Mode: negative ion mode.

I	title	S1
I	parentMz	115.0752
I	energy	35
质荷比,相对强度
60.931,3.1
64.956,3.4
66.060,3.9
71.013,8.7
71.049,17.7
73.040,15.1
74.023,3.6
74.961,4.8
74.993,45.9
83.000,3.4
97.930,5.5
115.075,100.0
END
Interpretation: Small ions: 73.040 C2H5N2O-, 71.013 C3H3O2-. No formula scored well. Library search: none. RT 15.2 min.

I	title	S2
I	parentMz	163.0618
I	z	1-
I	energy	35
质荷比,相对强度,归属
65.013,14.3,C3HN2- loss of C4H6N2O
66.009,5.6,
81.045,6.0,C4H5N2- loss of C3H2N2O
82.040,28.7,C3H4N3- loss of C4H3NO
91.029,3.7,
95.060,4.5,C5H7N2- loss of C2N2O
109.040,4.1,C5H5N2O- loss of C2H2N2
120.044,4.0,
120.056,7.8,C6H6N3- loss of HNCO
121.040,16.7,C6H5N2O- loss of CH2N2
121.051,100.0,C5H5N4- loss of C2H2O
122.072,3.7,
135.044,5.0,
136.051,21.6,C6H6N3O- loss of HCN
163.062,27.6,C7H7N4O- precursor
END
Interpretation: Ion C7H7N4O-, likely [M-H]- of C7H8N4O; structure open. This scan alone may not settle the call. Estimated probability 0.92. RT 15.2 min.
Chance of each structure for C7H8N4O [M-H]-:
  2,5-dimethyl-1H-[1,2,4]triazolo[1,5-a]pyrimidin-7-one, Cc1cc(=O)n2[nH]c(C)nc2n1 (19%)
  2-amino-5-methyl-6H-pyrazolo[1,5-a]pyrimidin-7-one, CC1=Nc2cc(N)nn2C(=O)C1 (3%)
  not listed (78%)

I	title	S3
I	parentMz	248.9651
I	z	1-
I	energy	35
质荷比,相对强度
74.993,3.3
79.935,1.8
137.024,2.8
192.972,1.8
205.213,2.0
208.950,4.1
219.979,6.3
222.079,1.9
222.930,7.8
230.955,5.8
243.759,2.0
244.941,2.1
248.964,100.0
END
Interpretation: Reads as inorganic or metal-containing ion. Estimated probability 0.80. RT 15.3 min.

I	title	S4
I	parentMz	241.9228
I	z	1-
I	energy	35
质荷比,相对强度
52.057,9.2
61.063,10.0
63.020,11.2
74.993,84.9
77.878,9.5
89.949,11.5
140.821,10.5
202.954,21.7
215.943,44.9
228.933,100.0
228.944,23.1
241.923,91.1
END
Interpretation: Reads as inorganic or metal-containing ion. Estimated probability 0.80. RT 15.3 min.

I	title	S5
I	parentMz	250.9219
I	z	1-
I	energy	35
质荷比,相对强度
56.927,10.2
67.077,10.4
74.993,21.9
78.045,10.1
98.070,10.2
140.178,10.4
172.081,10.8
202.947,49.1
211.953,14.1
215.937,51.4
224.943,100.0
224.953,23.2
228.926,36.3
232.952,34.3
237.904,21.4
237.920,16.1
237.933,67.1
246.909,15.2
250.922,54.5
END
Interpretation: Reads as inorganic or metal-containing ion. Estimated probability 0.80. RT 15.4 min.

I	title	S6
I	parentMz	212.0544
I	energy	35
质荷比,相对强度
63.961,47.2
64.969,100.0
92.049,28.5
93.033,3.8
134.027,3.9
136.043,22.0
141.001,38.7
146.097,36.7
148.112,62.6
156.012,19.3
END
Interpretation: No formula scored well. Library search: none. The spectrum may be mixed. RT 15.4 min.

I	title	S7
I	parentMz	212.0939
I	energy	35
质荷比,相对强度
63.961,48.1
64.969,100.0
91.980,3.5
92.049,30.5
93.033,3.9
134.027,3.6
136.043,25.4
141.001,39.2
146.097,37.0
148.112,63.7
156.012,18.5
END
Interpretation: Small ions: 148.112 C10H14N-, 146.097 C10H12N-. No formula scored well. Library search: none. The spectrum may be mixed. RT 15.5 min.

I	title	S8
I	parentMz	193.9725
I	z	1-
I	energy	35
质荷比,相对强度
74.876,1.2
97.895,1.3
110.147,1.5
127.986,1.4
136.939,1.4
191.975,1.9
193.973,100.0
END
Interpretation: Reads as inorganic or metal-containing ion. Estimated probability 0.65. RT 15.5 min.

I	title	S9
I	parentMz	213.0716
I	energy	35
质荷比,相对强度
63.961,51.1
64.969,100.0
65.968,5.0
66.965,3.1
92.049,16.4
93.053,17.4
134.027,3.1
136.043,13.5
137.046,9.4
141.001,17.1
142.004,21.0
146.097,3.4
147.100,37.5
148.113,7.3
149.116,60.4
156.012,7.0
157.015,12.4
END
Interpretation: No formula scored well. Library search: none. The spectrum may be mixed. RT 15.6 min.

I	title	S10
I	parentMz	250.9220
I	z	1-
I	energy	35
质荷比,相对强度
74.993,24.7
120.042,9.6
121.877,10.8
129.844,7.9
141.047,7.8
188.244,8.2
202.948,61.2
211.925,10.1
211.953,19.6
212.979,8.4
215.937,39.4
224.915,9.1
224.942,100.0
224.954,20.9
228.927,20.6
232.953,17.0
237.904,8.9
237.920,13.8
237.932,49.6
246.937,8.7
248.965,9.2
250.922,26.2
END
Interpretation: Reads as inorganic or metal-containing ion. Estimated probability 0.80. RT 15.8 min.

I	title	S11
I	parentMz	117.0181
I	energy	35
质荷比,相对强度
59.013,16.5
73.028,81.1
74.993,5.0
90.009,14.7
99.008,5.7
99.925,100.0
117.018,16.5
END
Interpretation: Neutral losses: CO2 to 73.028. Small ions: 99.008 C4H3O3-, 73.028 C3H5O2-, 59.013 C2H3O2-. No formula scored well. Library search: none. The spectrum may be mixed. RT 15.9 min.

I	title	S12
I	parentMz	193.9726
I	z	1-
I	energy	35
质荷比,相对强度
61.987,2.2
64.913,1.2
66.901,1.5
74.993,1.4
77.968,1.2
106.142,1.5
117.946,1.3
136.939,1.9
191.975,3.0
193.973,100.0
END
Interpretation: Reads as inorganic or metal-containing ion. Estimated probability 0.65. RT 15.9 min.

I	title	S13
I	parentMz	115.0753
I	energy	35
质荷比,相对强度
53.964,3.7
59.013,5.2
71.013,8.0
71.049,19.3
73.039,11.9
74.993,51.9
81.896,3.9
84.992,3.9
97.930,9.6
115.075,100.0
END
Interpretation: Neutral losses: C4H8 to 59.013. Small ions: 73.039 C2H5N2O-, 71.013 C3H3O2-, 59.013 C2H3O2-. No formula scored well. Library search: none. RT 15.9 min.

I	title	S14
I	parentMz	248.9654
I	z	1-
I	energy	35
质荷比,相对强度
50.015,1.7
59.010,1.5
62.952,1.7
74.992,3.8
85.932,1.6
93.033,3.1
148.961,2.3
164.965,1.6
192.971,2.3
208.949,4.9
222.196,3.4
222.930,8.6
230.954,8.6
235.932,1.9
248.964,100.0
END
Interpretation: Reads as inorganic or metal-containing ion. Estimated probability 0.80. RT 16.0 min.

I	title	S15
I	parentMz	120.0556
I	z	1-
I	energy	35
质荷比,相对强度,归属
64.973,1.4,
65.013,4.4,C3HN2- loss of C3H5N
65.997,1.7,
78.084,1.7,
79.029,5.5,C4H3N2- loss of C2H3N
93.008,1.9,
93.034,1.6,
94.992,4.1,
120.056,100.0,C6H6N3- precursor
END
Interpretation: Ion C6H6N3-, likely [M-H]- of C6H7N3; structure open. This scan alone may not settle the call. Estimated probability 0.82. RT 16.0 min.

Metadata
Mass spectrometer: Q Exactive
Run type: standard
Method: HILIC negative mode DDA
Material: standard mix of compounds in water
Sample: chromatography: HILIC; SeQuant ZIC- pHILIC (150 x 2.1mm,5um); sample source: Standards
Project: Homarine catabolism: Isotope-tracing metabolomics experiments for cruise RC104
